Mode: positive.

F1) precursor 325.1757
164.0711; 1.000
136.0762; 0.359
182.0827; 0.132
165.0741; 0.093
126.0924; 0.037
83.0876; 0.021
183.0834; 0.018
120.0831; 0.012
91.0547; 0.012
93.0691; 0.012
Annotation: Ion formula probably C16H25N2O5+. This spectrum alone may not be enough to confirm it. Confidence 0.61. Observed at 207 s.
Fragment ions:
136.0762 = C8H10NO+
164.0711 = C9H10NO2+
182.0827 = C9H12NO3+

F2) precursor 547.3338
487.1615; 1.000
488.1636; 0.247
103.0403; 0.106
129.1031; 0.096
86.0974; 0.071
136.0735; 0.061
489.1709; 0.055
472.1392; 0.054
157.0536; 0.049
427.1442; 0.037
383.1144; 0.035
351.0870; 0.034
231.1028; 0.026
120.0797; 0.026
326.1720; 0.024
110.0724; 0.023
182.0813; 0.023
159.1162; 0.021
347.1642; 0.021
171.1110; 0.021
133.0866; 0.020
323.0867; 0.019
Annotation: Ion formula probably C24H51O13+. Much of the strong signal is not assigned to this ion. Observed at 202 s.

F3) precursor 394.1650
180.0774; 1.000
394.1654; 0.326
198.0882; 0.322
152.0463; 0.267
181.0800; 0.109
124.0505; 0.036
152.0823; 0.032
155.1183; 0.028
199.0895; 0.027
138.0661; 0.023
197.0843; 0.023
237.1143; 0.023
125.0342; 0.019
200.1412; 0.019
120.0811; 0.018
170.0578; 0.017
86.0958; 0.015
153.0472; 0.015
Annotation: Ranked ion formulas (unconfirmed): C15H28N3O7S+ (score 0.43, explains 91%). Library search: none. Observed at 196 s.

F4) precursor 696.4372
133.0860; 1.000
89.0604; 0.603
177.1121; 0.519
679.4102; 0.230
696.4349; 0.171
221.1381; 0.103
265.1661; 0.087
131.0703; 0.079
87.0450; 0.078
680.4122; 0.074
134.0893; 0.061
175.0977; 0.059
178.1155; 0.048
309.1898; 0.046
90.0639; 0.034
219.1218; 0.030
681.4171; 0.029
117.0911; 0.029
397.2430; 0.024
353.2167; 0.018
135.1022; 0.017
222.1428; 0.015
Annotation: [M+NH4]+ of C30H62O16, probably HO-PEG15-OH, OCCOCCOCCOCCOCCOCCOCCOCCOCCOCCOCCOCCOCCOCCOCCO. Class: Organooxygen compounds. Confidence 0.76. Observed at 213 s.
Structure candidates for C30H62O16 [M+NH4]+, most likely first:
HO-PEG15-OH, OCCOCCOCCOCCOCCOCCOCCOCCOCCOCCOCCOCCOCCOCCOCCO (76%)
none of these (24%)
Fragment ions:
87.0450 = C4H7O2+
89.0604 = C4H9O2+ (*CCOCCO)
131.0703 = C6H11O3+
133.0860 = C6H13O3+ (*CCOCCOCCO)
175.0977 = C8H15O4+
177.1121 = C8H17O4+ (*CCOCCOCCOCCO)
221.1381 = C10H21O5+ (*CCOCCOCCOCCOCCO)
265.1661 = C12H25O6+ (*CCOCCOCCOCCOCCOCCO)
679.4102 = C30H63O16+ loss of NH3
696.4349 = precursor

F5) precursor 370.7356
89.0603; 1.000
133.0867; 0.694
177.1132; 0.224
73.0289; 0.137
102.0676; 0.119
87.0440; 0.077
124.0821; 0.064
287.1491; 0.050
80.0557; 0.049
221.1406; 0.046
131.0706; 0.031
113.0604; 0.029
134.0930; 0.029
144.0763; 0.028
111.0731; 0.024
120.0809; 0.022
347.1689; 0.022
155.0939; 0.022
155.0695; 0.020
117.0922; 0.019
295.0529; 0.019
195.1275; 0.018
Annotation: Fragments with one fitting formula: 133.0867 C6H13O3+, 89.0603 C4H9O2+, 87.0440 C4H7O2+, 73.0289 C3H5O2+. Often a marker: 133.0867 (polyethylene glycol unit), 89.0603 (polyethylene glycol unit); isomers are possible. No formula scored well. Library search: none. Observed at 217 s.

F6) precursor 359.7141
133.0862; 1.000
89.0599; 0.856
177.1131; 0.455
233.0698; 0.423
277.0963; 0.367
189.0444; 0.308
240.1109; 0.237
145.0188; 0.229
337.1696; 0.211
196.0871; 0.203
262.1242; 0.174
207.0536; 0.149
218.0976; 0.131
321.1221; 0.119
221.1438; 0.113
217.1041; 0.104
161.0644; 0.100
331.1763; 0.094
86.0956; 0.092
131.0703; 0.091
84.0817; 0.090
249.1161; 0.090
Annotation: Fragments with one fitting formula: 89.0599 C4H9O2+, 84.0817 C5H10N+. Often a marker: 89.0599 (polyethylene glycol unit); isomers are possible. No formula scored well. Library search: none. Observed at 214 s.

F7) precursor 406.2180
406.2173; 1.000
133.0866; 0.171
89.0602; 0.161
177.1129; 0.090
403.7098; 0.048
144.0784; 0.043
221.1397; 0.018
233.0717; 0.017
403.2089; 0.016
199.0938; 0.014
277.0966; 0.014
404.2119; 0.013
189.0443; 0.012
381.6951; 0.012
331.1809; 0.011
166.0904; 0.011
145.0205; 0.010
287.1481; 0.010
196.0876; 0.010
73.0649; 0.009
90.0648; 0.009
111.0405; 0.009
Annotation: Fragments with one fitting formula: 133.0866 C6H13O3+, 89.0602 C4H9O2+. Often a marker: 133.0866 (polyethylene glycol unit), 89.0602 (polyethylene glycol unit); isomers are possible. No formula scored well. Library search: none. Observed at 221 s.

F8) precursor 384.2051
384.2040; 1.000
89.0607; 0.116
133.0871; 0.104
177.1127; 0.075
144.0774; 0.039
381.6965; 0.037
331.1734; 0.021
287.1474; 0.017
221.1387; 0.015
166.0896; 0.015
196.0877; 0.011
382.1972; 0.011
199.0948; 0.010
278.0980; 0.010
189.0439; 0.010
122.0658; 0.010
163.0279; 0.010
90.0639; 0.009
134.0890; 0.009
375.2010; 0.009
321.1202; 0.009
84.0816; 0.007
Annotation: Fragments with one fitting formula: 144.0774 C5H10N3O2+, 133.0871 C6H13O3+, 89.0607 C4H9O2+, 84.0816 C5H10N+. Often a marker: 133.0871 (polyethylene glycol unit), 89.0607 (polyethylene glycol unit); isomers are possible. No formula scored well. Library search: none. Observed at 216 s.

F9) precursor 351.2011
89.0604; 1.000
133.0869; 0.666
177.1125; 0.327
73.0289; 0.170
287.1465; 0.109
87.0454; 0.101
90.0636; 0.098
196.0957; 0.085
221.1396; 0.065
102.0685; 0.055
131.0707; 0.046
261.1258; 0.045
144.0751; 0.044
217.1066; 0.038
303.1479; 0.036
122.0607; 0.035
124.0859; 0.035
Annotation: Fragments with one fitting formula: 133.0869 C6H13O3+, 89.0604 C4H9O2+, 73.0289 C3H5O2+. Often a marker: 133.0869 (polyethylene glycol unit), 89.0604 (polyethylene glycol unit); isomers are possible. Ranked ion formulas (unconfirmed): C16H31O8+ (score 0.45, explains 64%). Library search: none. Observed at 213 s.

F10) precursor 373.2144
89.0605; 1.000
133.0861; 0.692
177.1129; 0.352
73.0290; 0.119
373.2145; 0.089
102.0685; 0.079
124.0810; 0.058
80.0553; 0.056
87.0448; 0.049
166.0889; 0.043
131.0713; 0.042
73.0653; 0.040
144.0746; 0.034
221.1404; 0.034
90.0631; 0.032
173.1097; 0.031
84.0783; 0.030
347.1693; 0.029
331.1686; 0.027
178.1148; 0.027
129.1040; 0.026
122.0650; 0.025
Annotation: Probably not a sample metabolite as such: magnesium adduct ion, MgC17H35NO4S+. Confidence 0.54. Observed at 216 s.

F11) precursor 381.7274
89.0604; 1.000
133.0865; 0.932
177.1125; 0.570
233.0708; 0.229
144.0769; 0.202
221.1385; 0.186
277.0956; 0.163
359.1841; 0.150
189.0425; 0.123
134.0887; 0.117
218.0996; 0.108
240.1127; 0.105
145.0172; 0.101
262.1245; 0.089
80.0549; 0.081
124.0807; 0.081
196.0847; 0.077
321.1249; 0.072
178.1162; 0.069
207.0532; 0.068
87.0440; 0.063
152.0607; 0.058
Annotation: Fragments with one fitting formula: 144.0769 C5H10N3O2+, 133.0865 C6H13O3+, 89.0604 C4H9O2+, 87.0440 C4H7O2+. Often a marker: 133.0865 (polyethylene glycol unit), 89.0604 (polyethylene glycol unit); isomers are possible. No formula scored well. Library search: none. Observed at 216 s.

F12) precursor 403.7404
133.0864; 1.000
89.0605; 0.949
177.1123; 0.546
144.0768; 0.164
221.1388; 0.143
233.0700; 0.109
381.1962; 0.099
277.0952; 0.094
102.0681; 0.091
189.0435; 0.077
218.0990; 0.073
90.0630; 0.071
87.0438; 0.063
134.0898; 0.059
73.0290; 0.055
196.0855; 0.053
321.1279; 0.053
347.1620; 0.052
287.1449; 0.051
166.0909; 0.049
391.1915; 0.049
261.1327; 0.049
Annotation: Fragments with one fitting formula: 144.0768 C5H10N3O2+, 133.0864 C6H13O3+, 89.0605 C4H9O2+, 87.0438 C4H7O2+, 73.0290 C3H5O2+. Often a marker: 133.0864 (polyethylene glycol unit), 89.0605 (polyethylene glycol unit); isomers are possible. No formula scored well. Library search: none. Observed at 221 s.

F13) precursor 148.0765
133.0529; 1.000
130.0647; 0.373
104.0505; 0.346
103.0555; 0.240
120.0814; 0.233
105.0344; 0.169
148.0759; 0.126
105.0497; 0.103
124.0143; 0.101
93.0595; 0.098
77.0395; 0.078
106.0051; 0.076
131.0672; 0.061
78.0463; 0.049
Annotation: [M+H]+ of C9H9NO; best candidate, uncertain: 3-methyl-2-oxindole, CC1C(O)=Nc2ccccc21. Class: Indoles and derivatives. Confidence 0.63. Observed at 201 s.
Structure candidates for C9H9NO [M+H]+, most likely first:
3-methyl-2-oxindole, CC1C(O)=Nc2ccccc21 (63%)
2-methyl-1H-indol-3-ol, Cc1[nH]c2ccccc2c1O (6%)
none of these (31%)
Fragment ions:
77.0395 = C6H5+ loss of C3H5NO
103.0555 = C8H7+ loss of CH3NO
104.0505 = C7H6N+ loss of C2H4O
105.0344 = C7H5O+ loss of C2H5N
120.0814 = C8H10N+ loss of CO
130.0647 = C9H8N+ loss of H2O
133.0529 = C8H7NO+•
148.0759 = precursor

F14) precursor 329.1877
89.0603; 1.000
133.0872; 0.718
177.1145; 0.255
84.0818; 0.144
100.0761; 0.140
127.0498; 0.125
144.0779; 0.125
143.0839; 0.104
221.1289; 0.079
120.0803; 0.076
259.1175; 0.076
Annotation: Fragments with one fitting formula: 100.0761 C5H10NO+, 89.0603 C4H9O2+, 84.0818 C5H10N+. Often a marker: 89.0603 (polyethylene glycol unit); isomers are possible. No formula scored well. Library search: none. Observed at 209 s.

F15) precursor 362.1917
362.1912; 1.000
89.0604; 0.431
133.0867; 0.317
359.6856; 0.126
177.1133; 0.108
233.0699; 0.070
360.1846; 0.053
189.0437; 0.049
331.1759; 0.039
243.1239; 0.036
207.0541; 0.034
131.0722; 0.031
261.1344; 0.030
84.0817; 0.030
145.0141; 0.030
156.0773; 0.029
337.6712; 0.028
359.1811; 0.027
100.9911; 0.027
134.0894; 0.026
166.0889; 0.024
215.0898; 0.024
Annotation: Fragments with one fitting formula: 156.0773 C6H10N3O2+, 145.0141 C5H5O5+, 133.0867 C6H13O3+, 89.0604 C4H9O2+, 84.0817 C5H10N+. Often a marker: 133.0867 (polyethylene glycol unit), 89.0604 (polyethylene glycol unit); isomers are possible. No formula scored well. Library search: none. Observed at 213 s.

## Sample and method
Source: Homo sapiens
MS platform: maXis
Preparation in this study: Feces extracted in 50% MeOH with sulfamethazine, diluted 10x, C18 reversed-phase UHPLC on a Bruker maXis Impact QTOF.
Treatment: with buffer
Method: C18 RP-UHPLC, Bruker maXis Impact
Extract: 50% methanol
Clinical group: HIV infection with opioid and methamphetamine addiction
Material: feces
Project: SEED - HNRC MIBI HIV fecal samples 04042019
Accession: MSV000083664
